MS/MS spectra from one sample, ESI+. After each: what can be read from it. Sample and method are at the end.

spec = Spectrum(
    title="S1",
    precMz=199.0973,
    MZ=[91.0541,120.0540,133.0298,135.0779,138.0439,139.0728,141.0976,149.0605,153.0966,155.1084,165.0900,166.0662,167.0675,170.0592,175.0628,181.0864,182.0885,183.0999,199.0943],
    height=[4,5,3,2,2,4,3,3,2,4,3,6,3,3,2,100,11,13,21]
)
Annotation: Best ion formula, uncertain: C10H15O4+. This scan alone may not settle the call. Confidence 0.72. It comes off at 1.4 min.
Fragment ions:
- 181.0864: C10H13O3+ loss of H2O
- 91.0541: C7H7+ loss of C3H8O4

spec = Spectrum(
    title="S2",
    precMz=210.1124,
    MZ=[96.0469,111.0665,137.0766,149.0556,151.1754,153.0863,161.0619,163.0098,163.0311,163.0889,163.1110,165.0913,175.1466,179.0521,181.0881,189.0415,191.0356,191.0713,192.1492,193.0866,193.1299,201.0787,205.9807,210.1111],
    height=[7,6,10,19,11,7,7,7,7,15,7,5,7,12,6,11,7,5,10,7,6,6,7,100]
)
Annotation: Mass differences fit NH3 to 193.0866, CH3NO to 165.0913. Fragments with one fitting formula: 165.0913 C10H13O2+. Formula: undetermined. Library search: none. It comes off at 1.5 min.

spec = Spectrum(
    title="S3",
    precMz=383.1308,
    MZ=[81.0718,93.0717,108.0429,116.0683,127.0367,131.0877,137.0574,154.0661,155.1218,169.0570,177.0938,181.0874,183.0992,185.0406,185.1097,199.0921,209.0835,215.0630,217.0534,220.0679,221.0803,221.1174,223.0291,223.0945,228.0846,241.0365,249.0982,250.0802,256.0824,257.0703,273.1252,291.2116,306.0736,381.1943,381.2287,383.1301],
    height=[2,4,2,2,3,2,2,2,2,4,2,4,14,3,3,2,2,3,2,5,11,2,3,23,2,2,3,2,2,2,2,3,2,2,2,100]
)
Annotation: Best ion formula, uncertain: C16H24NaO9+. This scan alone may not settle the call. Confidence 0.81. It comes off at 1.5 min.
Fragment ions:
- 383.1301: C16H24NaO9+ (precursor)
- 223.0945: C10H16NaO4+ loss of C6H8O5
- 221.1174: C13H17O3+ loss of C3H7NaO6
- 221.0803: C12H13O4+ loss of C4H11NaO5
- 183.0992: C8H16NaO3+
- 137.0574: C6H10NaO2+
- 127.0367: C4H8NaO3+
Candidates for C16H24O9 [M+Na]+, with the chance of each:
- Deoxyloganic acid (Not validated), CC1CCC2C(C(=O)O)=COC(OC3OC(CO)C(O)C(O)C3O)C12: 0.10
- not listed: 0.90

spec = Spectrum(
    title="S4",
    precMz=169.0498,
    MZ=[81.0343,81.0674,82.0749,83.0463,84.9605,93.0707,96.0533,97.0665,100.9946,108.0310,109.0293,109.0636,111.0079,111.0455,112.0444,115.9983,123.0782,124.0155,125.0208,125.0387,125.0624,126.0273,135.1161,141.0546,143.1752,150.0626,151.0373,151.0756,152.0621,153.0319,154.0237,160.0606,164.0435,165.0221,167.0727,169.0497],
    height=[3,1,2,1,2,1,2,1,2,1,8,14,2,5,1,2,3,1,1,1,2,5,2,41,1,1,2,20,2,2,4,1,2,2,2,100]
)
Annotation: Likely formula C8H8O4 ([M+H]+, ion C8H9O4+). This scan alone may not settle the call. Confidence 0.91. It comes off at 1.5 min.
Fragment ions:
- 169.0497: C8H9O4+ (precursor)
- 141.0546: C7H9O3+ loss of CO
- 111.0079: C5H3O3+ loss of C3H6O
- 109.0293: C6H5O2+ loss of C2H4O2
- 81.0343: C5H5O+ loss of C3H4O3
Candidates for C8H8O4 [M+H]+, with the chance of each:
- 2,6-Dimethoxyquinone, COC1=CC(=O)C=C(OC)C1=O: 0.16
- 2,5-Dimethoxy-1,4-benzoquinone, COC1=CC(=O)C(OC)=CC1=O: 0.12
- 4,5-dimethoxycyclohexa-3,5-diene-1,2-dione, COC1=CC(=O)C(=O)C=C1OC: 0.05
- 3,5-dimethoxycyclohexa-3,5-diene-1,2-dione, COC1=CC(=O)C(=O)C(OC)=C1: 0.03
- not listed: 0.64

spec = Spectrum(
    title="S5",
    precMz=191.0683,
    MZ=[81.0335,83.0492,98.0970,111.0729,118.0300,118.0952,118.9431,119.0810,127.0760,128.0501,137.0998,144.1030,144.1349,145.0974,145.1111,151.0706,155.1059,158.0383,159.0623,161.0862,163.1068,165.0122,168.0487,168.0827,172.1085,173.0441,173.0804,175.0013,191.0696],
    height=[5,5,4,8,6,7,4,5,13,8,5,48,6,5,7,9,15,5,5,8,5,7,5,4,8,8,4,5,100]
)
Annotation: Fragments with one fitting formula: 83.0492 C5H7O+, 81.0335 C5H5O+. Formula: undetermined. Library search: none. It comes off at 1.5 min.

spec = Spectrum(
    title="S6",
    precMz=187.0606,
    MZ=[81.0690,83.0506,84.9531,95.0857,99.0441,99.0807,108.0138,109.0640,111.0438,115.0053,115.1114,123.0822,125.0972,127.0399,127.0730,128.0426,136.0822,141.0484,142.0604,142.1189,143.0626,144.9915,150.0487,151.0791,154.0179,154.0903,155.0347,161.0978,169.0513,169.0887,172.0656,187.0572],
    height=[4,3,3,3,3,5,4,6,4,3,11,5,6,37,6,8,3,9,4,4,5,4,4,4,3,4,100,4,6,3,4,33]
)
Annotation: Likely formula C8H10O5 ([M+H]+, ion C8H11O5+). Confidence 0.83. It comes off at 1.6 min.
Fragment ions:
- 155.0347: C7H7O4+ loss of CH4O
- 127.0399: C6H7O3+ loss of C2H4O2
- 109.0640: C7H9O+ loss of CH2O4
- 99.0807: C6H11O+ loss of C2O4

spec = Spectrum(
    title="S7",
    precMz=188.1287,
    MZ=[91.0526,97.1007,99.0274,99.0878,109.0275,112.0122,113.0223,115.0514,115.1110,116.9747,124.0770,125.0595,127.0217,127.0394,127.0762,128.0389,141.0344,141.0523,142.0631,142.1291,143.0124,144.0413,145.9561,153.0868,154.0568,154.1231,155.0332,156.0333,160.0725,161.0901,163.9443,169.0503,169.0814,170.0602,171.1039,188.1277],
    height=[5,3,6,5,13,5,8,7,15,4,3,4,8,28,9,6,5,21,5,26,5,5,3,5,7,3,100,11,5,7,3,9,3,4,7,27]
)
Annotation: Ion formula C9H18NO3+; adduct and structure open. This scan alone may not settle the call. Much of the strong signal is not assigned to this ion. It comes off at 1.6 min.

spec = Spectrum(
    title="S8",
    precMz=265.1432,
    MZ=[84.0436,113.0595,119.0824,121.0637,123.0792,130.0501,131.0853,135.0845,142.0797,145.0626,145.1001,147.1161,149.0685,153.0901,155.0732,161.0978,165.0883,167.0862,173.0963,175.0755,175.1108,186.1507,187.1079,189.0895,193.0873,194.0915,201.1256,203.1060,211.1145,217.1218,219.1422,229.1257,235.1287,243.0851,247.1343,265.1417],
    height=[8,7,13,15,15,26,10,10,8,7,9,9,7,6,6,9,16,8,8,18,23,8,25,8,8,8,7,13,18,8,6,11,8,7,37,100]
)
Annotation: Fragments with one fitting formula: 131.0853 C10H11+, 113.0595 C6H9O2+. Formula: undetermined. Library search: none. It comes off at 1.7 min.

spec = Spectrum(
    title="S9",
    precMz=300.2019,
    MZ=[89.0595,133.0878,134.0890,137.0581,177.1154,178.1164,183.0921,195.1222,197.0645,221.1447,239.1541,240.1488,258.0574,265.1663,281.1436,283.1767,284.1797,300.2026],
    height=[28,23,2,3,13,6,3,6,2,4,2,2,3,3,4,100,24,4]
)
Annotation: Best ion formula, uncertain: C12H30NO7+. This scan alone may not settle the call. It comes off at 1.7 min.

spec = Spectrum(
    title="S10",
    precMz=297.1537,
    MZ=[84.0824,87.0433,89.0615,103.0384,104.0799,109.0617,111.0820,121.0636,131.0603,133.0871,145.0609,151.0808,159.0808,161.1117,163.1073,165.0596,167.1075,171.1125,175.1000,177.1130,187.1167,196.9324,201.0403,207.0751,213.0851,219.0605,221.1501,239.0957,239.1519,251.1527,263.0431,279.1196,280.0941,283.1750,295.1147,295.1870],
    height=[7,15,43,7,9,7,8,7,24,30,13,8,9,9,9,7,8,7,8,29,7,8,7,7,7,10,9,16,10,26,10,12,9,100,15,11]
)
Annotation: Best ion formula, uncertain: C12H25O8+. This scan alone may not settle the call. Much of the strong signal is not assigned to this ion. It comes off at 1.7 min.

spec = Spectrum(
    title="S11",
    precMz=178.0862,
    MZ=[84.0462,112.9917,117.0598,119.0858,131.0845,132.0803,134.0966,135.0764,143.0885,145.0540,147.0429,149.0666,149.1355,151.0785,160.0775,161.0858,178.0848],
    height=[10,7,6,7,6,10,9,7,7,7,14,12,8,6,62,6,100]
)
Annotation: Mass differences fit CH5N to 147.0429, CO2 to 134.0966, CH2O2 to 132.0803. Fragments with one fitting formula: 134.0966 C9H12N+, 119.0858 C9H11+. Formula: undetermined. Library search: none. It comes off at 1.7 min.

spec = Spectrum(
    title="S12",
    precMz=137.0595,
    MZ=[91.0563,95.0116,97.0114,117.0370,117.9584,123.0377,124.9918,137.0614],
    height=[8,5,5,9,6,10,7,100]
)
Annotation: Ion formula C8H9O2+; adduct and structure open. This scan alone may not settle the call. It comes off at 1.8 min.

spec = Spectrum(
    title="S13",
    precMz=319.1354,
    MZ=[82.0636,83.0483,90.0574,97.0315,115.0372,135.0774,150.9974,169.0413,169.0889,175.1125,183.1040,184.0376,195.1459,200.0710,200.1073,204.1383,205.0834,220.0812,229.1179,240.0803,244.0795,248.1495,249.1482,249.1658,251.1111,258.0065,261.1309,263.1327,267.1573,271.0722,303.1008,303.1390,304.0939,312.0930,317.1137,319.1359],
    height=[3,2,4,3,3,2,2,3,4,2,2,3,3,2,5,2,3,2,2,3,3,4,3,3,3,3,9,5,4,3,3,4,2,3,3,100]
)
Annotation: Best ion formula, uncertain: C12H24NaO8+. This scan alone may not settle the call. It comes off at 1.8 min.

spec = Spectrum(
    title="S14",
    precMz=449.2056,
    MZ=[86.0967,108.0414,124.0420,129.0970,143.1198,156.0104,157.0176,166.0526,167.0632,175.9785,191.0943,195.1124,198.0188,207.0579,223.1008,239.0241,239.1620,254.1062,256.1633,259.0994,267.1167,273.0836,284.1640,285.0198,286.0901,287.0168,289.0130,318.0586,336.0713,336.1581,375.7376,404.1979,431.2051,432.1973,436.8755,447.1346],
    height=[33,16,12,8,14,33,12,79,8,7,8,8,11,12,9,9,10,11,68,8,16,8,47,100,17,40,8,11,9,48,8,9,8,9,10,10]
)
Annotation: Likely formula C18H32N4O7S ([M+H]+, ion C18H33N4O7S+). Likely class: Polypeptides. This scan alone may not settle the call. Confidence 0.82. It comes off at 1.8 min.
Fragment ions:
- 336.1581: C13H26N3O5S+ loss of C5H7NO2
- 286.0901: C16H16NO2S+ loss of C2H17N3O5
- 284.1640: C10H26N3O4S+ loss of C8H7NO3
- 273.0836: C9H13N4O6+ loss of C9H20OS
- 267.1167: C13H19N2O2S+ loss of C5H14N2O5
- 259.0994: C12H19O4S+ loss of C6H14N4O3
- 254.1062: C9H20NO5S+ loss of C9H13N3O2
- 195.1124: C10H15N2O2+
- 167.0632: C8H11N2S+
- 156.0104: C4H4N4OS+•
- 124.0420: C3H10NO2S+
- 86.0967: C5H12N+

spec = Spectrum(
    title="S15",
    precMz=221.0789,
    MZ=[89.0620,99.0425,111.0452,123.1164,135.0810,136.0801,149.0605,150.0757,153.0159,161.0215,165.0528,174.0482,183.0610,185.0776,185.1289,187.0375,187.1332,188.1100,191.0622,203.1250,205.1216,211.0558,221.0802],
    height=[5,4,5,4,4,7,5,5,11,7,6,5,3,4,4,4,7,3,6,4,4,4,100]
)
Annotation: Best ion formula, uncertain: C10H14NaO4+. This scan alone may not settle the call. It comes off at 1.8 min.
